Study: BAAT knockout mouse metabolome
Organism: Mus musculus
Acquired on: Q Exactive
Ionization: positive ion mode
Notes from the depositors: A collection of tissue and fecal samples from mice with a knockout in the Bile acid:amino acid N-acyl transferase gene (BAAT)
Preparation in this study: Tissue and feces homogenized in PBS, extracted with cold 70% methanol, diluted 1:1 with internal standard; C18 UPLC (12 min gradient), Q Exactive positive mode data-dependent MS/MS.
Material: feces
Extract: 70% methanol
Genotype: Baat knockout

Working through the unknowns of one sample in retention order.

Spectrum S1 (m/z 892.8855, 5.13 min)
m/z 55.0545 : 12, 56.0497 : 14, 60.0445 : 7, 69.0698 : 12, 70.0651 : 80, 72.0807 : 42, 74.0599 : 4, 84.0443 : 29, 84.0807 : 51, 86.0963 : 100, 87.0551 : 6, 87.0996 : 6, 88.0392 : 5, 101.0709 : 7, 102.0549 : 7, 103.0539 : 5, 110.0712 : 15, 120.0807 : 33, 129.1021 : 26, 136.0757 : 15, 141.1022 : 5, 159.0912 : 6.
Low-mass fragments fit 159.0912 C10H11N2+, 141.1022 C7H13N2O+, 136.0757 C8H10NO+, 129.1021 C6H13N2O+, 120.0807 C8H10N+, 110.0712 C5H8N3+, 102.0549 C4H8NO2+, 101.0709 C4H9N2O+, 87.0551 C3H7N2O+, 86.0963 C5H12N+, 84.0807 C5H10N+, 84.0443 C4H6NO+, 72.0807 C4H10N+, 70.0651 C4H8N+, 69.0698 C5H9+, 60.0445 C2H6NO+, 56.0497 C3H6N+, 55.0545 C4H7+.

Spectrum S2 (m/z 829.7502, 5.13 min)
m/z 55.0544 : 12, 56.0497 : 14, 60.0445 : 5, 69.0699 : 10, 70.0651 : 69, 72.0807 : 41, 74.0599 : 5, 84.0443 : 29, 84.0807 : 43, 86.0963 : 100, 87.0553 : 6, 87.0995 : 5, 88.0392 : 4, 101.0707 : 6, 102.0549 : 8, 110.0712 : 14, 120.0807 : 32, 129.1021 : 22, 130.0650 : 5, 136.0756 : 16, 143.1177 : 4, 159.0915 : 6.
Low-mass fragments fit 159.0915 C10H11N2+, 136.0756 C8H10NO+, 129.1021 C6H13N2O+, 120.0807 C8H10N+, 110.0712 C5H8N3+, 102.0549 C4H8NO2+, 101.0707 C4H9N2O+, 87.0553 C3H7N2O+, 86.0963 C5H12N+, 84.0807 C5H10N+, 84.0443 C4H6NO+, 72.0807 C4H10N+, 70.0651 C4H8N+, 69.0699 C5H9+, 60.0445 C2H6NO+, 56.0497 C3H6N+, 55.0544 C4H7+.

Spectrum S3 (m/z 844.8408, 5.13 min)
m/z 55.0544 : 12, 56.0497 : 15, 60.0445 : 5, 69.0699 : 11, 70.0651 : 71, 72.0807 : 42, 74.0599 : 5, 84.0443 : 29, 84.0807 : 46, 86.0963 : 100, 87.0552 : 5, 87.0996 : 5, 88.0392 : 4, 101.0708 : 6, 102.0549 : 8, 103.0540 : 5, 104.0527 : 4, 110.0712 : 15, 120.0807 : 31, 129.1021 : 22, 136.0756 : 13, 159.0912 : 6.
Low-mass fragments fit 159.0912 C10H11N2+, 136.0756 C8H10NO+, 129.1021 C6H13N2O+, 120.0807 C8H10N+, 110.0712 C5H8N3+, 102.0549 C4H8NO2+, 101.0708 C4H9N2O+, 86.0963 C5H12N+, 84.0807 C5H10N+, 84.0443 C4H6NO+, 74.0599 C3H8NO+, 72.0807 C4H10N+, 70.0651 C4H8N+, 69.0699 C5H9+, 60.0445 C2H6NO+, 56.0497 C3H6N+, 55.0544 C4H7+.

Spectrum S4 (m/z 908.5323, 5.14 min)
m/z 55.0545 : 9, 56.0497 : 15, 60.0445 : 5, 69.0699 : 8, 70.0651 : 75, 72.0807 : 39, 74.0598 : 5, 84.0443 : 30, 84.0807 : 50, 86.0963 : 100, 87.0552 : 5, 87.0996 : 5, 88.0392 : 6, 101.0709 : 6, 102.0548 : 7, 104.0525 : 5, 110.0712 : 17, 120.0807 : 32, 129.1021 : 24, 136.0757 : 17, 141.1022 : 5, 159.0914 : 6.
Low-mass fragments fit 159.0914 C10H11N2+, 136.0757 C8H10NO+, 129.1021 C6H13N2O+, 120.0807 C8H10N+, 110.0712 C5H8N3+, 102.0548 C4H8NO2+, 101.0709 C4H9N2O+, 88.0392 C3H6NO2+, 87.0552 C3H7N2O+, 86.0963 C5H12N+, 84.0807 C5H10N+, 84.0443 C4H6NO+, 74.0598 C3H8NO+, 72.0807 C4H10N+, 70.0651 C4H8N+, 69.0699 C5H9+, 60.0445 C2H6NO+, 56.0497 C3H6N+, 55.0545 C4H7+.

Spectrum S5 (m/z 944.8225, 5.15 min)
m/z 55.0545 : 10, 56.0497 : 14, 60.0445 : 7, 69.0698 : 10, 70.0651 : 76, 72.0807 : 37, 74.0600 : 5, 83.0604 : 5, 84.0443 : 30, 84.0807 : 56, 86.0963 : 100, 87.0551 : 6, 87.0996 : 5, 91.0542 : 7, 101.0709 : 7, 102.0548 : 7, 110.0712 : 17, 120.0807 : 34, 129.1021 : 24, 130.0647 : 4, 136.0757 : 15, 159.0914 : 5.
Low-mass fragments fit 159.0914 C10H11N2+, 136.0757 C8H10NO+, 129.1021 C6H13N2O+, 120.0807 C8H10N+, 110.0712 C5H8N3+, 102.0548 C4H8NO2+, 101.0709 C4H9N2O+, 91.0542 C7H7+, 87.0551 C3H7N2O+, 86.0963 C5H12N+, 84.0807 C5H10N+, 84.0443 C4H6NO+, 74.0600 C3H8NO+, 72.0807 C4H10N+, 70.0651 C4H8N+, 69.0698 C5H9+, 60.0445 C2H6NO+, 56.0497 C3H6N+, 55.0545 C4H7+.

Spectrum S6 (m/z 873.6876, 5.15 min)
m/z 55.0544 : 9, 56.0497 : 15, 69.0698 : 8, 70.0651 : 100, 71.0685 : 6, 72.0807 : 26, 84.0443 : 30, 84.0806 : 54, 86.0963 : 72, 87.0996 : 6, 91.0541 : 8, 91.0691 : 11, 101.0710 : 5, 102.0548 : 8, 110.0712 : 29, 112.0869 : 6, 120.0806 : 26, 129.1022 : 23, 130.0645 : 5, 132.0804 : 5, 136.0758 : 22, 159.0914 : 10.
Low-mass fragments fit 159.0914 C10H11N2+, 136.0758 C8H10NO+, 132.0804 C9H10N+, 129.1022 C6H13N2O+, 120.0806 C8H10N+, 112.0869 C5H10N3+, 110.0712 C5H8N3+, 102.0548 C4H8NO2+, 101.0710 C4H9N2O+, 91.0541 C7H7+, 86.0963 C5H12N+, 84.0806 C5H10N+, 84.0443 C4H6NO+, 72.0807 C4H10N+, 70.0651 C4H8N+, 69.0698 C5H9+, 56.0497 C3H6N+, 55.0544 C4H7+.

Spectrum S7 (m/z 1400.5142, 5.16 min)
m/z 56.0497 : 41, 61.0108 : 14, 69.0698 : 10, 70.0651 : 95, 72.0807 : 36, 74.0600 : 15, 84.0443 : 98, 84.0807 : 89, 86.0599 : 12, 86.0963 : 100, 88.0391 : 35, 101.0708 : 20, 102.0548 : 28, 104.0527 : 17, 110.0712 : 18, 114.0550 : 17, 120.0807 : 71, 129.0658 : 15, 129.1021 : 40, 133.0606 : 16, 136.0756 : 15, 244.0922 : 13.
Low-mass fragments fit 136.0756 C8H10NO+, 129.1021 C6H13N2O+, 129.0658 C5H9N2O2+, 120.0807 C8H10N+, 114.0550 C5H8NO2+, 110.0712 C5H8N3+, 102.0548 C4H8NO2+, 101.0708 C4H9N2O+, 88.0391 C3H6NO2+, 86.0963 C5H12N+, 86.0599 C4H8NO+, 84.0807 C5H10N+, 84.0443 C4H6NO+, 74.0600 C3H8NO+, 72.0807 C4H10N+, 70.0651 C4H8N+, 69.0698 C5H9+, 56.0497 C3H6N+.

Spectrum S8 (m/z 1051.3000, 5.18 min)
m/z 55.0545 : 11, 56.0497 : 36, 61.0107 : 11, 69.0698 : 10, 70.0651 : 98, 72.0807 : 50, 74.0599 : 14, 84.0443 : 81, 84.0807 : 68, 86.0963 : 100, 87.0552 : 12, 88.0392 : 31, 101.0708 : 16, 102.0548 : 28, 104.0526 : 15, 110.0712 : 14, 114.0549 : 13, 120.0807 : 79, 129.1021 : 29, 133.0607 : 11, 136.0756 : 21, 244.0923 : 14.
Low-mass fragments fit 136.0756 C8H10NO+, 129.1021 C6H13N2O+, 120.0807 C8H10N+, 114.0549 C5H8NO2+, 110.0712 C5H8N3+, 102.0548 C4H8NO2+, 101.0708 C4H9N2O+, 88.0392 C3H6NO2+, 87.0552 C3H7N2O+, 86.0963 C5H12N+, 84.0807 C5H10N+, 84.0443 C4H6NO+, 74.0599 C3H8NO+, 72.0807 C4H10N+, 70.0651 C4H8N+, 69.0698 C5H9+, 56.0497 C3H6N+, 55.0545 C4H7+.

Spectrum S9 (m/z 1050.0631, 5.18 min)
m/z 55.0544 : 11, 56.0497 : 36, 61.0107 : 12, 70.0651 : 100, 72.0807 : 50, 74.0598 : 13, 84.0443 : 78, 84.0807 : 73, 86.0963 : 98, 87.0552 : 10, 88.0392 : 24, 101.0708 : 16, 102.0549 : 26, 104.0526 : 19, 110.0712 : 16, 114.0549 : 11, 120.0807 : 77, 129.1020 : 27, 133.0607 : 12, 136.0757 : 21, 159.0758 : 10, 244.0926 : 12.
Low-mass fragments fit 159.0758 C6H11N2O3+, 136.0757 C8H10NO+, 129.1020 C6H13N2O+, 120.0807 C8H10N+, 114.0549 C5H8NO2+, 110.0712 C5H8N3+, 102.0549 C4H8NO2+, 101.0708 C4H9N2O+, 88.0392 C3H6NO2+, 87.0552 C3H7N2O+, 86.0963 C5H12N+, 84.0807 C5H10N+, 84.0443 C4H6NO+, 74.0598 C3H8NO+, 72.0807 C4H10N+, 70.0651 C4H8N+, 56.0497 C3H6N+, 55.0544 C4H7+.

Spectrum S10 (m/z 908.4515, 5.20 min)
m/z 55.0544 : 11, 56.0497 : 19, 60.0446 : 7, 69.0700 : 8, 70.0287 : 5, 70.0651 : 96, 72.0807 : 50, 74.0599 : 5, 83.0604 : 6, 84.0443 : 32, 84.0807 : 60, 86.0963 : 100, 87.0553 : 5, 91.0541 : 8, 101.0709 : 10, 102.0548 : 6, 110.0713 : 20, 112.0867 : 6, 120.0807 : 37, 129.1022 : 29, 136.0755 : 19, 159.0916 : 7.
Low-mass fragments fit 159.0916 C10H11N2+, 136.0755 C8H10NO+, 129.1022 C6H13N2O+, 120.0807 C8H10N+, 112.0867 C5H10N3+, 110.0713 C5H8N3+, 102.0548 C4H8NO2+, 101.0709 C4H9N2O+, 91.0541 C7H7+, 87.0553 C3H7N2O+, 86.0963 C5H12N+, 84.0807 C5H10N+, 84.0443 C4H6NO+, 83.0604 C4H7N2+, 74.0599 C3H8NO+, 72.0807 C4H10N+, 70.0651 C4H8N+, 70.0287 C3H4NO+, 69.0700 C5H9+, 60.0446 C2H6NO+, 56.0497 C3H6N+, 55.0544 C4H7+.

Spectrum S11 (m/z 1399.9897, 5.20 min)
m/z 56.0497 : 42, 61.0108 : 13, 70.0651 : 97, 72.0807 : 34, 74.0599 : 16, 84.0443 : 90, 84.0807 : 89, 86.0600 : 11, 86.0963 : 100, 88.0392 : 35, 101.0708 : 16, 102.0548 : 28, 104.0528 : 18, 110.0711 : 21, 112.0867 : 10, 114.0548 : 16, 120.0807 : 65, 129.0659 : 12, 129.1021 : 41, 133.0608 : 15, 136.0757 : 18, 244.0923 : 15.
Low-mass fragments fit 136.0757 C8H10NO+, 129.1021 C6H13N2O+, 129.0659 C5H9N2O2+, 120.0807 C8H10N+, 114.0548 C5H8NO2+, 112.0867 C5H10N3+, 110.0711 C5H8N3+, 102.0548 C4H8NO2+, 101.0708 C4H9N2O+, 88.0392 C3H6NO2+, 86.0963 C5H12N+, 86.0600 C4H8NO+, 84.0807 C5H10N+, 84.0443 C4H6NO+, 74.0599 C3H8NO+, 72.0807 C4H10N+, 70.0651 C4H8N+, 56.0497 C3H6N+.

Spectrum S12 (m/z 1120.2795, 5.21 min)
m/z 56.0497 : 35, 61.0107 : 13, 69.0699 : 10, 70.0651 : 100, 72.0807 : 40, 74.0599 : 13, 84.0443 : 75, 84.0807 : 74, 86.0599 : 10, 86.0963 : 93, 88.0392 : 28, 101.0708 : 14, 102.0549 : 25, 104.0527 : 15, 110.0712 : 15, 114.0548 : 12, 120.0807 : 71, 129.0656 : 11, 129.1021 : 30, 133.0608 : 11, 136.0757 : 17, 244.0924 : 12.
Low-mass fragments fit 136.0757 C8H10NO+, 129.1021 C6H13N2O+, 129.0656 C5H9N2O2+, 120.0807 C8H10N+, 114.0548 C5H8NO2+, 110.0712 C5H8N3+, 102.0549 C4H8NO2+, 101.0708 C4H9N2O+, 88.0392 C3H6NO2+, 86.0963 C5H12N+, 86.0599 C4H8NO+, 84.0807 C5H10N+, 84.0443 C4H6NO+, 74.0599 C3H8NO+, 72.0807 C4H10N+, 70.0651 C4H8N+, 69.0699 C5H9+, 56.0497 C3H6N+.

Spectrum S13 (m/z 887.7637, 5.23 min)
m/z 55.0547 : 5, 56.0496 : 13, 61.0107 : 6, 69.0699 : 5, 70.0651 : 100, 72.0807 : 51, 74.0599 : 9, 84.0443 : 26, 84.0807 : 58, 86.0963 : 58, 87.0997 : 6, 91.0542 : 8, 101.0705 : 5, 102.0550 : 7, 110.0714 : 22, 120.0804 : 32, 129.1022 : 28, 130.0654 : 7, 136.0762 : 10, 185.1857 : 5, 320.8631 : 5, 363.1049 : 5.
Low-mass fragments fit 130.0654 C9H8N+, 129.1022 C6H13N2O+, 120.0804 C8H10N+, 110.0714 C5H8N3+, 102.0550 C4H8NO2+, 101.0705 C4H9N2O+, 91.0542 C7H7+, 86.0963 C5H12N+, 84.0807 C5H10N+, 84.0443 C4H6NO+, 74.0599 C3H8NO+, 72.0807 C4H10N+, 70.0651 C4H8N+, 56.0496 C3H6N+.

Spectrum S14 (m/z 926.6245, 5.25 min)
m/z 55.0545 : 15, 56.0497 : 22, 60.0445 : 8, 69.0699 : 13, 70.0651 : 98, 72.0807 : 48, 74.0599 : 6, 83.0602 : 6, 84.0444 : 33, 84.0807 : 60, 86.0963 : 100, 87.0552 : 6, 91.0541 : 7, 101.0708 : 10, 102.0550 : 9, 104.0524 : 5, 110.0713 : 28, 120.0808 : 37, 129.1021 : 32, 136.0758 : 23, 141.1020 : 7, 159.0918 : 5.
Low-mass fragments fit 159.0918 C10H11N2+, 141.1020 C7H13N2O+, 136.0758 C8H10NO+, 129.1021 C6H13N2O+, 120.0808 C8H10N+, 110.0713 C5H8N3+, 102.0550 C4H8NO2+, 101.0708 C4H9N2O+, 91.0541 C7H7+, 87.0552 C3H7N2O+, 86.0963 C5H12N+, 84.0807 C5H10N+, 84.0444 C4H6NO+, 83.0602 C4H7N2+, 74.0599 C3H8NO+, 72.0807 C4H10N+, 70.0651 C4H8N+, 69.0699 C5H9+, 60.0445 C2H6NO+, 56.0497 C3H6N+, 55.0545 C4H7+.

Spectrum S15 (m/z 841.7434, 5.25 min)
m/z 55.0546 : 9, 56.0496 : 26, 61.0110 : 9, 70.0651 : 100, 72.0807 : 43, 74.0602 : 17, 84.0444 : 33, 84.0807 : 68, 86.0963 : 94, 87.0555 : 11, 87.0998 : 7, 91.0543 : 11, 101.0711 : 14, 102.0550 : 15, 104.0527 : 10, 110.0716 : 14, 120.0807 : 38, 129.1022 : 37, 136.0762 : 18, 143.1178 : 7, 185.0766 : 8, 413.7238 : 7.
Low-mass fragments fit 143.1178 C7H15N2O+, 129.1022 C6H13N2O+, 120.0807 C8H10N+, 110.0716 C5H8N3+, 102.0550 C4H8NO2+, 101.0711 C4H9N2O+, 91.0543 C7H7+, 87.0555 C3H7N2O+, 86.0963 C5H12N+, 84.0807 C5H10N+, 84.0444 C4H6NO+, 74.0602 C3H8NO+, 72.0807 C4H10N+, 70.0651 C4H8N+, 56.0496 C3H6N+, 55.0546 C4H7+.

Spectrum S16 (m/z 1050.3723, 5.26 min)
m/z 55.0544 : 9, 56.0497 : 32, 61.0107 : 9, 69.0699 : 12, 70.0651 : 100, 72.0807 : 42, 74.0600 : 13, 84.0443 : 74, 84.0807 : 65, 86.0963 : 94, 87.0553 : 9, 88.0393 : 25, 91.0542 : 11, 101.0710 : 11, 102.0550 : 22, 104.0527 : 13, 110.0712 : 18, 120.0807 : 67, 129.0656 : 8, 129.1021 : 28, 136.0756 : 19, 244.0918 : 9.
Low-mass fragments fit 136.0756 C8H10NO+, 129.1021 C6H13N2O+, 129.0656 C5H9N2O2+, 120.0807 C8H10N+, 110.0712 C5H8N3+, 102.0550 C4H8NO2+, 101.0710 C4H9N2O+, 91.0542 C7H7+, 88.0393 C3H6NO2+, 87.0553 C3H7N2O+, 86.0963 C5H12N+, 84.0807 C5H10N+, 84.0443 C4H6NO+, 74.0600 C3H8NO+, 72.0807 C4H10N+, 70.0651 C4H8N+, 69.0699 C5H9+, 56.0497 C3H6N+, 55.0544 C4H7+.

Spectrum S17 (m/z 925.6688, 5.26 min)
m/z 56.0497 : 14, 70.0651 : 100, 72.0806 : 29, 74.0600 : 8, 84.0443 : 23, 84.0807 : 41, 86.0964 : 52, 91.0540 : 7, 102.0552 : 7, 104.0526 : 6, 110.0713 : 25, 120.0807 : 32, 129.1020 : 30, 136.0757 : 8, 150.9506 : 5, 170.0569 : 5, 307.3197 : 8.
Low-mass fragments fit 136.0757 C8H10NO+, 129.1020 C6H13N2O+, 120.0807 C8H10N+, 110.0713 C5H8N3+, 102.0552 C4H8NO2+, 91.0540 C7H7+, 86.0964 C5H12N+, 84.0807 C5H10N+, 84.0443 C4H6NO+, 74.0600 C3H8NO+, 72.0806 C4H10N+, 70.0651 C4H8N+, 56.0497 C3H6N+.

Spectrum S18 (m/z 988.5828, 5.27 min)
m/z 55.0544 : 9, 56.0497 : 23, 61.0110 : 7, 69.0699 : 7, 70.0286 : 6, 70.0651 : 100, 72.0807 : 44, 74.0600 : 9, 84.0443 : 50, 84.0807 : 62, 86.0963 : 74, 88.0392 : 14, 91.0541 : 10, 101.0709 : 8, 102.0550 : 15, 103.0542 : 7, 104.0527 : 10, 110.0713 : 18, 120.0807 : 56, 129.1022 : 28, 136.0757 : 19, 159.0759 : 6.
Low-mass fragments fit 159.0759 C6H11N2O3+, 136.0757 C8H10NO+, 129.1022 C6H13N2O+, 120.0807 C8H10N+, 110.0713 C5H8N3+, 103.0542 C8H7+, 102.0550 C4H8NO2+, 101.0709 C4H9N2O+, 91.0541 C7H7+, 88.0392 C3H6NO2+, 86.0963 C5H12N+, 84.0807 C5H10N+, 84.0443 C4H6NO+, 74.0600 C3H8NO+, 72.0807 C4H10N+, 70.0651 C4H8N+, 70.0286 C3H4NO+, 69.0699 C5H9+, 56.0497 C3H6N+, 55.0544 C4H7+.

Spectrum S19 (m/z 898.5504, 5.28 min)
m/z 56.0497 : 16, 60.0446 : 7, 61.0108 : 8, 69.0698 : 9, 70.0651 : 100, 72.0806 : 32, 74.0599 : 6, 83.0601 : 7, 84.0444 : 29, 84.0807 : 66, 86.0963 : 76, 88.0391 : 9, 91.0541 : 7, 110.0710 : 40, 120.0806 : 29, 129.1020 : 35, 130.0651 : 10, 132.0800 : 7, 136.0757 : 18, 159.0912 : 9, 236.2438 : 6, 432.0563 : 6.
Low-mass fragments fit 159.0912 C10H11N2+, 136.0757 C8H10NO+, 130.0651 C9H8N+, 129.1020 C6H13N2O+, 120.0806 C8H10N+, 110.0710 C5H8N3+, 91.0541 C7H7+, 88.0391 C3H6NO2+, 86.0963 C5H12N+, 84.0807 C5H10N+, 84.0444 C4H6NO+, 83.0601 C4H7N2+, 74.0599 C3H8NO+, 72.0806 C4H10N+, 70.0651 C4H8N+, 69.0698 C5H9+, 60.0446 C2H6NO+, 56.0497 C3H6N+.

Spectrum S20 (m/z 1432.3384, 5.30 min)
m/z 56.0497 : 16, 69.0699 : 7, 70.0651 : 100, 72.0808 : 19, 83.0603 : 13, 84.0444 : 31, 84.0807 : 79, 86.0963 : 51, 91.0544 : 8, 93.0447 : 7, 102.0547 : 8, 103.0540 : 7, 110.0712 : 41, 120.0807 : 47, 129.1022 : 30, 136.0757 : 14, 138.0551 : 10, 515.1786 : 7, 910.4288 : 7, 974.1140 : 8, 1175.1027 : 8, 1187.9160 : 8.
Low-mass fragments fit 138.0551 C7H8NO2+, 136.0757 C8H10NO+, 129.1022 C6H13N2O+, 120.0807 C8H10N+, 110.0712 C5H8N3+, 103.0540 C8H7+, 102.0547 C4H8NO2+, 93.0447 C5H5N2+, 91.0544 C7H7+, 86.0963 C5H12N+, 84.0807 C5H10N+, 84.0444 C4H6NO+, 83.0603 C4H7N2+, 72.0808 C4H10N+, 70.0651 C4H8N+, 69.0699 C5H9+, 56.0497 C3H6N+.

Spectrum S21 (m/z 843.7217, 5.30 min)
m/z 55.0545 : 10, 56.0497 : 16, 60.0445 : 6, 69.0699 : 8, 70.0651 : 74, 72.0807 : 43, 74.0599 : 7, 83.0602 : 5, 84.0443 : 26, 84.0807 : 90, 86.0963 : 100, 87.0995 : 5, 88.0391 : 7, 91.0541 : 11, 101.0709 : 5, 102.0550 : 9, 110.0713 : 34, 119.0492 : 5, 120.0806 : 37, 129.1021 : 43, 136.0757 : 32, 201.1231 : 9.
Low-mass fragments fit 136.0757 C8H10NO+, 129.1021 C6H13N2O+, 120.0806 C8H10N+, 110.0713 C5H8N3+, 102.0550 C4H8NO2+, 101.0709 C4H9N2O+, 91.0541 C7H7+, 88.0391 C3H6NO2+, 86.0963 C5H12N+, 84.0807 C5H10N+, 84.0443 C4H6NO+, 83.0602 C4H7N2+, 74.0599 C3H8NO+, 72.0807 C4H10N+, 70.0651 C4H8N+, 69.0699 C5H9+, 60.0445 C2H6NO+, 56.0497 C3H6N+, 55.0545 C4H7+.

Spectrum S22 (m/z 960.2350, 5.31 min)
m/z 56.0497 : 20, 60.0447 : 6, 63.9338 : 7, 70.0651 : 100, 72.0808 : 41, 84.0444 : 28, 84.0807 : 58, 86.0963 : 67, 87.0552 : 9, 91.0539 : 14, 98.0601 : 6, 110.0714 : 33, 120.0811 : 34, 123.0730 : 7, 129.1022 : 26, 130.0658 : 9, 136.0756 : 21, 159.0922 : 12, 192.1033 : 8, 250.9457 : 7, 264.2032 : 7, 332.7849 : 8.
Low-mass fragments fit 136.0756 C8H10NO+, 129.1022 C6H13N2O+, 120.0811 C8H10N+, 110.0714 C5H8N3+, 98.0601 C5H8NO+, 91.0539 C7H7+, 87.0552 C3H7N2O+, 86.0963 C5H12N+, 84.0807 C5H10N+, 84.0444 C4H6NO+, 72.0808 C4H10N+, 70.0651 C4H8N+, 60.0447 C2H6NO+, 56.0497 C3H6N+.
